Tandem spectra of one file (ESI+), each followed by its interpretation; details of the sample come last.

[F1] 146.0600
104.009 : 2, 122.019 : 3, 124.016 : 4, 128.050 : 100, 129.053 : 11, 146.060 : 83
The ion is C9H8NO+. A better scan would help confirm this. RT 9.5 min.
Annotated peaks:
- m/z 146.060 precursor
- m/z 128.050 C9H6N+

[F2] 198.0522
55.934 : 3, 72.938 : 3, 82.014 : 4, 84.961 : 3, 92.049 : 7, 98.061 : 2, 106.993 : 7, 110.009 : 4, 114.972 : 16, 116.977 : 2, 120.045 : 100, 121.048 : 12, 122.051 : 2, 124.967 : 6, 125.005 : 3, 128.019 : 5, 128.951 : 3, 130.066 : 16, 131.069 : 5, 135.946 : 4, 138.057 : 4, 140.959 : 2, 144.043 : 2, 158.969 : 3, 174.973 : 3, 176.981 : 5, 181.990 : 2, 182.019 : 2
C10H9NNaO2+; most likely C10H9NO2 as [M+Na]+. No structure assigned. A better scan would help confirm this. RT 9.9 min.
Annotated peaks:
- m/z 130.066 C9H8N+
- m/z 120.045 C7H6NO+
- m/z 92.049 C6H6N+

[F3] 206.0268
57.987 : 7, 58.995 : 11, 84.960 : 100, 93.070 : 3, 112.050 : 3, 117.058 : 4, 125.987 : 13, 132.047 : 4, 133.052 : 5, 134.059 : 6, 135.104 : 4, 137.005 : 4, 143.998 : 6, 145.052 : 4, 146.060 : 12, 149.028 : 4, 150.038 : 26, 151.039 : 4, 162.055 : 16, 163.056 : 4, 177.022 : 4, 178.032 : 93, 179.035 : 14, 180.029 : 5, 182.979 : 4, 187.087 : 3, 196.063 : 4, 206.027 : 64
C10H8NO2S+; most likely C10H7NO2S as [M+H]+. No structure assigned. RT 9.5 min.
Annotated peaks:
- m/z 206.027 precursor
- m/z 178.032 C9H8NOS+
- m/z 162.055 C9H8NO2+
- m/z 150.038 C8H8NS+
- m/z 146.060 C9H8NO+
- m/z 58.995 C2H3S+
Chance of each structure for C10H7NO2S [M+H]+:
- 11% O=Cc1csc(-c2ccccc2O)n1
- 9% 2-(2-hydroxyphenyl)-1,3-thiazole-5-carbaldehyde, O=Cc1cnc(-c2ccccc2O)s1
- 80% not listed

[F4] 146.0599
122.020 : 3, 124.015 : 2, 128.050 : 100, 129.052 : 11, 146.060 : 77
The ion is C9H8NO+. A better scan would help confirm this. RT 9.5 min.
Annotated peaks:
- m/z 146.060 precursor
- m/z 128.050 C9H6N+

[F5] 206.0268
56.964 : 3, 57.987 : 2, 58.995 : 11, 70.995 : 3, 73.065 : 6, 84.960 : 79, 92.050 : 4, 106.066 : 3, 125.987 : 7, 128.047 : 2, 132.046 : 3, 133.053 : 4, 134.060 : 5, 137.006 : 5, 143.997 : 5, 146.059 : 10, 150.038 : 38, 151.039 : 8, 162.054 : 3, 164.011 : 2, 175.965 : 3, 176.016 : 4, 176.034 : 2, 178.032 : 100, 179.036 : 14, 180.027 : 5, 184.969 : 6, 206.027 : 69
C10H8NO2S+; most likely C10H7NO2S as [M+H]+. No structure assigned. RT 9.7 min.
Annotated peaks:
- m/z 206.027 precursor
- m/z 178.032 C9H8NOS+
- m/z 176.016 C9H6NOS+
- m/z 150.038 C8H8NS+
- m/z 137.006 C7H5OS+
- m/z 134.060 C8H8NO+
- m/z 58.995 C2H3S+
Chance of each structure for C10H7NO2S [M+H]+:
- 11% O=Cc1csc(-c2ccccc2O)n1
- 9% 2-(2-hydroxyphenyl)-1,3-thiazole-5-carbaldehyde, O=Cc1cnc(-c2ccccc2O)s1
- 80% not listed

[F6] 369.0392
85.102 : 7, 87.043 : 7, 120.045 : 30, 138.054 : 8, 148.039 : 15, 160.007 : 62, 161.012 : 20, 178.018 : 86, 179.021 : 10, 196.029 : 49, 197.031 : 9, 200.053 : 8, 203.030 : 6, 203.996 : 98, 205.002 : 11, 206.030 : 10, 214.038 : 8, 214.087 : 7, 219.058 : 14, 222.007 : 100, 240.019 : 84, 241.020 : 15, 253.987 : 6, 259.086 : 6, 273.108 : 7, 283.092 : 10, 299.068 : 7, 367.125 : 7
Fragments with one fitting formula: 87.043 C4H7O2+, 85.102 C6H13+. RT 10.1 min.

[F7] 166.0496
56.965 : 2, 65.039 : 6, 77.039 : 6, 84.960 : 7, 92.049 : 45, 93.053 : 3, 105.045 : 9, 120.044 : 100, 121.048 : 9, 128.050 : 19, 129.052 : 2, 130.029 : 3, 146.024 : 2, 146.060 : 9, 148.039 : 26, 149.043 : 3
[M+H]+ of C8H7NO3; best candidate, uncertain: Formylanthranilic acid, O=CNc1ccccc1C(=O)O. RT 10.1 min.
Annotated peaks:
- m/z 148.039 C8H6NO2+
- m/z 120.044 C7H6NO+
- m/z 92.049 C6H6N+
- m/z 77.039 C6H5+
- m/z 65.039 C5H5+
Chance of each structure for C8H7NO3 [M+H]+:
- 53% Formylanthranilic acid, O=CNc1ccccc1C(=O)O
- 3% 2-hydroxy-1,2-dihydro-3,1-benzoxazin-4-one, O=C1OC(O)Nc2ccccc21
- 44% not listed

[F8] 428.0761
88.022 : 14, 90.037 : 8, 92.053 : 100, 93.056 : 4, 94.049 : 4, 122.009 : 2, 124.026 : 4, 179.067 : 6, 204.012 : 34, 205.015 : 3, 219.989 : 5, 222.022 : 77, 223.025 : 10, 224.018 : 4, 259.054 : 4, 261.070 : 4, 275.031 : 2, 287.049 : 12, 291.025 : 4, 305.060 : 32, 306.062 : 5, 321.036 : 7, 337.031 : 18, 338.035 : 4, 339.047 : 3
Ranked ion formulas (unconfirmed): C16H18N3O9S+ (score 0.08, explains 89%). RT 9.8 min.

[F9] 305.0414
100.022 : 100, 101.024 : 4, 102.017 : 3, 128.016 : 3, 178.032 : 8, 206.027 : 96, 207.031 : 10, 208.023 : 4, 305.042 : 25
C14H13N2O2S2+; most likely C14H12N2O2S2 as [M+H]+. No structure assigned. RT 9.5 min.
Annotated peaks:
- m/z 305.042 precursor
- m/z 206.027 C10H8NO2S+
- m/z 178.032 C9H8NOS+
- m/z 100.022 C4H6NS+

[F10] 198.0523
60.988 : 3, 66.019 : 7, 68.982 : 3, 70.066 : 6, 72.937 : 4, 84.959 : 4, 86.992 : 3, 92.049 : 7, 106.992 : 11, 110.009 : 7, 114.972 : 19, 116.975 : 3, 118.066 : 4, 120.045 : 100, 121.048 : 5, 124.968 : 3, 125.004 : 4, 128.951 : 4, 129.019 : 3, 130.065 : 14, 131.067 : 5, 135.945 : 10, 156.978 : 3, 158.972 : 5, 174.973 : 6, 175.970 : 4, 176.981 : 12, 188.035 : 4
C10H9NNaO2+; most likely C10H9NO2 as [M+Na]+. No structure assigned. A better scan would help confirm this. RT 10.0 min.
Annotated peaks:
- m/z 130.065 C9H8N+
- m/z 120.045 C7H6NO+
- m/z 92.049 C6H6N+

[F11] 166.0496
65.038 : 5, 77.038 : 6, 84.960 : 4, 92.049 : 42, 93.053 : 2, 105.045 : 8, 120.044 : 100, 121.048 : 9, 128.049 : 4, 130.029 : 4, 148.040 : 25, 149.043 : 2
[M+H]+ of C8H7NO3; best candidate, uncertain: Formylanthranilic acid, O=CNc1ccccc1C(=O)O. RT 10.2 min.
Annotated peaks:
- m/z 148.040 C8H6NO2+
- m/z 120.044 C7H6NO+
- m/z 92.049 C6H6N+
- m/z 77.038 C6H5+
- m/z 65.038 C5H5+
Chance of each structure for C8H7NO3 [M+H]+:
- 53% Formylanthranilic acid, O=CNc1ccccc1C(=O)O
- 3% 2-hydroxy-1,2-dihydro-3,1-benzoxazin-4-one, O=C1OC(O)Nc2ccccc21
- 44% not listed

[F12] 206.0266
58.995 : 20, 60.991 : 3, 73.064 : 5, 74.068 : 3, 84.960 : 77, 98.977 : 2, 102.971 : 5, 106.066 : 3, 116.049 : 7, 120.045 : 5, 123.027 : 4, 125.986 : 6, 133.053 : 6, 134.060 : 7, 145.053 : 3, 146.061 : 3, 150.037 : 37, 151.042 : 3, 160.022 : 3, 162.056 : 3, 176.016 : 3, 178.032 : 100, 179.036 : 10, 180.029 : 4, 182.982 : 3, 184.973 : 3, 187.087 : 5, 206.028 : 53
C10H8NO2S+; most likely C10H7NO2S as [M+H]+. No structure assigned. RT 9.6 min.
Annotated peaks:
- m/z 206.028 precursor
- m/z 178.032 C9H8NOS+
- m/z 150.037 C8H8NS+
- m/z 134.060 C8H8NO+
- m/z 123.027 C7H7S+
- m/z 120.045 C7H6NO+
- m/z 116.049 C8H6N+
- m/z 58.995 C2H3S+
Chance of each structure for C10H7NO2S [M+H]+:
- 11% O=Cc1csc(-c2ccccc2O)n1
- 9% 2-(2-hydroxyphenyl)-1,3-thiazole-5-carbaldehyde, O=Cc1cnc(-c2ccccc2O)s1
- 80% not listed

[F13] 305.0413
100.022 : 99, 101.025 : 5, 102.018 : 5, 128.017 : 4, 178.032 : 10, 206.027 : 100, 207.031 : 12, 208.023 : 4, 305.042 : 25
C14H13N2O2S2+; most likely C14H12N2O2S2 as [M+H]+. No structure assigned. RT 9.4 min.
Annotated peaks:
- m/z 305.042 precursor
- m/z 206.027 C10H8NO2S+
- m/z 178.032 C9H8NOS+
- m/z 100.022 C4H6NS+

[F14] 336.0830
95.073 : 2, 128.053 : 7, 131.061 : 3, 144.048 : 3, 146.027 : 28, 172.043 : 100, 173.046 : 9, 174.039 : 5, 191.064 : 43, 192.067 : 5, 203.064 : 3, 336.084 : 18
Ion formula probably C15H18N3O2S2+. RT 9.9 min.
Annotated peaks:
- m/z 336.084 precursor
- m/z 191.064 C10H11N2S+
- m/z 172.043 C7H10NO2S+
- m/z 146.027 C5H8NO2S+
- m/z 128.053 C6H10NS+

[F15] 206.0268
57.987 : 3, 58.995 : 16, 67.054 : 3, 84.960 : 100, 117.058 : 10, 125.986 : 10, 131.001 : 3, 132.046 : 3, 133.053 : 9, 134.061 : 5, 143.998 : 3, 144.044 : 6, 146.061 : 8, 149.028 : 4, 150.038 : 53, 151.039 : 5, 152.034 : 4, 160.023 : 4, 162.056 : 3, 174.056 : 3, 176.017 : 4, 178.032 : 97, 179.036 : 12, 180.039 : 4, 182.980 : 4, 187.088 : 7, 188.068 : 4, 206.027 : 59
C10H8NO2S+; most likely C10H7NO2S as [M+H]+. No structure assigned. RT 9.6 min.
Annotated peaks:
- m/z 206.027 precursor
- m/z 178.032 C9H8NOS+
- m/z 176.017 C9H6NOS+
- m/z 150.038 C8H8NS+
- m/z 144.044 C9H6NO+
- m/z 58.995 C2H3S+
Chance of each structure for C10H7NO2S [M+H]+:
- 11% O=Cc1csc(-c2ccccc2O)n1
- 9% 2-(2-hydroxyphenyl)-1,3-thiazole-5-carbaldehyde, O=Cc1cnc(-c2ccccc2O)s1
- 80% not listed

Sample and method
Organism or sample type: Pseudomonas aeruginosa
Mass spectrometer: maXis
Preparation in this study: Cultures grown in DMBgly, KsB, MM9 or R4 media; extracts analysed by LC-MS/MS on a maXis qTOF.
Run details: strain: TUEPA; medium: DMBgly
Project: Dataset Creation from GNPS Molcular Networking - Pseudomonas, streptomycetes, and Nocardia spp.
Keywords: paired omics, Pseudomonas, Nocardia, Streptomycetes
